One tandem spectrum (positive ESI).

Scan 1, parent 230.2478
{"ions": [[57.0704, 1187, "C4H9+"], [58.0660, 480, "C3H8N+"], [62.0606, 933, "C2H8NO+"], [71.0861, 516, "C5H11+"], [125.0204, 401], [136.0110, 405], [139.8428, 462], [212.2371, 951, "C14H30N+"], [219.8961, 1788], [230.2477, 9999, "C14H32NO+ precursor"]]}
Annotation: Ion formula C14H32NO+; adduct and structure open. Elutes at 254 s.

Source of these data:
Organisms in the study include: Botrytis cinerea, Bacillus subtilis
Acquired on: Q Exactive HF
Method: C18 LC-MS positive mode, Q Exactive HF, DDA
Project: Botrytis-Bacillus - Interaction
Accession: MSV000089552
